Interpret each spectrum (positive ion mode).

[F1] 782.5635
{"peaks": [[86.1020,6],[104.1104,6],[105.1147,6],[106.0787,10],[106.9526,7,"CO4P+"],[125.0032,9],[132.1038,7],[171.1133,8],[184.0763,100,"C12H10NO+"],[185.0777,24],[200.1701,8],[215.1487,8],[251.1303,6],[279.1906,8],[357.1404,7],[367.1495,6],[371.1061,6],[448.9700,6],[455.2763,8,"C21H44O8P+"],[459.3828,6],[479.0945,9],[501.3857,7],[544.6366,8],[622.4268,6],[779.4927,7],[780.5518,12],[780.5933,10],[782.5529,7]]}
Interpretation: Ion formula probably C42H82NNaO8P+. Another ion of the same compound would help confirm this. (p = 0.83). Elutes at 9.8 min.

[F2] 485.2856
{"peaks": [[81.0799,6],[91.0607,7],[95.0929,7],[97.1059,5],[98.9904,15],[107.0925,5],[109.1085,5],[120.9717,5],[129.0784,5],[131.0883,6],[137.1382,5],[155.0143,19],[173.0235,5],[187.1788,6],[221.2258,5,"C16H29+"],[257.2457,6],[275.2491,5],[298.8594,5],[313.2729,100,"C19H37O3+ (C3H9O6P lost)"],[314.2756,11],[315.2863,5],[353.1923,5],[393.1482,5],[393.2349,5],[395.1490,5],[401.1542,5],[465.2601,5],[470.7689,5]]}
Interpretation: Tentatively the lipid LPG 16:0 (C22H45O9P, [M+H]+). (p = 0.68). Elutes at 7.0 min.

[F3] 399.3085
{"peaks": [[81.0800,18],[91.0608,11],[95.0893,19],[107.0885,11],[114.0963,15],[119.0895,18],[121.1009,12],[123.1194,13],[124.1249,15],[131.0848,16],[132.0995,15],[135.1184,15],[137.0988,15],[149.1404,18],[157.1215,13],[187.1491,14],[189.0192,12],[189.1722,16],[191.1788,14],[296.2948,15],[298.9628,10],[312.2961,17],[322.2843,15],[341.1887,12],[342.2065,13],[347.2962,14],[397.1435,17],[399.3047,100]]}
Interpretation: Small ions: 149.1404 C5H17N4O+, 131.0848 C10H11+, 121.1009 C9H13+. Elutes at 8.3 min.

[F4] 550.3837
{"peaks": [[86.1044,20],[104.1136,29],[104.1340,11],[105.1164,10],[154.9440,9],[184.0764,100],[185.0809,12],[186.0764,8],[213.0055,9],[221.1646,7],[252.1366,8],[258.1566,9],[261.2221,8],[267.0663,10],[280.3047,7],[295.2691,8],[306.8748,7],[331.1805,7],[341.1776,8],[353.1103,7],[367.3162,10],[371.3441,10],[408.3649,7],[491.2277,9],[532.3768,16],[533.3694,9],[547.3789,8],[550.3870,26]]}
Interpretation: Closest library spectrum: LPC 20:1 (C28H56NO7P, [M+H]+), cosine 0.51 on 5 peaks; too weak to name it. Tentative formulas, best first: C28H57NO7P+, score 0.48; C30H52N3O6+, score 0.37. Elutes at 7.6 min.

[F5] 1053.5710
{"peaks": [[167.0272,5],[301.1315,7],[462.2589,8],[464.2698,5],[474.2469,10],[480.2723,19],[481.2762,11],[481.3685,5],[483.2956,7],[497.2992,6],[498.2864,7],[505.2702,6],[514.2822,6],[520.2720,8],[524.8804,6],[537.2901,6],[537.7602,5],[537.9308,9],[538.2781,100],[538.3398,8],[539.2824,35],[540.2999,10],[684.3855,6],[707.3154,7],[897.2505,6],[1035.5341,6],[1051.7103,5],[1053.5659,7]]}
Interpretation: Ion formula C52H90N2NaO14S2+; adduct and structure open. Much of the strong signal is not assigned to this ion. Elutes at 4.5 min.

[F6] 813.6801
{"peaks": [[115.9723,5],[159.1436,6],[181.9027,5],[184.0763,100,"C12H10NO+"],[185.0816,7],[200.0494,6],[215.1081,7],[252.8282,5],[300.2994,6],[313.2766,7],[345.2689,6],[367.1842,5],[399.3686,5],[437.2794,7],[445.2885,6],[458.3230,5],[467.3120,7],[473.1441,5],[477.3476,5],[506.2363,7],[530.8409,5],[537.3913,27],[538.3967,5],[539.3799,10],[623.5042,8],[629.5596,11],[692.9047,5],[774.9547,5]]}
Interpretation: Ion formula probably C47H94N2O6P+. This scan alone may not settle the call. (p = 0.71). Elutes at 8.9 min.

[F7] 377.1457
{"peaks": [[70.9918,10],[96.0977,10],[121.0897,8],[130.0738,10],[145.0815,7],[159.0958,9],[170.0722,7],[172.0892,67,"C12H12O+•"],[187.1080,8,"C8H15N2O3+ (C9H6N2O3 lost)"],[191.0466,8],[198.0675,21,"C13H10O2+•"],[200.0843,15],[207.1453,8],[209.1010,14],[216.0787,30,"C13H12O3+•"],[217.0773,9],[218.0967,8,"C16H12N+ (CH9N3O6 lost)"],[224.1244,8],[241.0958,8],[242.1959,10],[243.0878,100,"C12H11N4O2+ (C5H10O4 lost)"],[244.0837,29,"C13H12N2O3+•"],[250.9679,8],[254.1224,8],[260.1145,9],[301.0901,8],[334.1422,9],[359.1365,13,"C17H19N4O5+ (H2O lost)"]]}
Interpretation: Tentatively Riboflavin, Cc1cc2nc3c(=O)[nH]c(=O)nc-3n(CC(O)C(O)C(O)CO)c2cc1C (C17H20N4O6, [M+H]+). Class: Pteridines and derivatives. (p = 0.58). Elutes at 3.3 min.
Chance of each structure for C17H20N4O6 [M+H]+: Riboflavin, Cc1cc2nc3c(=O)[nH]c(=O)nc-3n(CC(O)C(O)C(O)CO)c2cc1C, p=0.58 | Cc1ccc2c(nc3c(=O)[nH]c(=O)nc-3n2CC(O)C(O)C(O)CO)c1C, p=0.09 | Cc1cc2nc3[nH]c(=O)n(CC(O)C(O)C(O)CO)c(=O)c3nc2cc1C, p=0.05 | something else, p=0.28

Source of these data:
Source: Mus musculus
MS platform: maXis
Material: duodenum tissue
Extract: methanol-water (7:3)
Genotype: germ free
Method: C18 reverse phase, ESI positive, maXis impact HD
Study: GF vs. SPF Mouse Duodenum
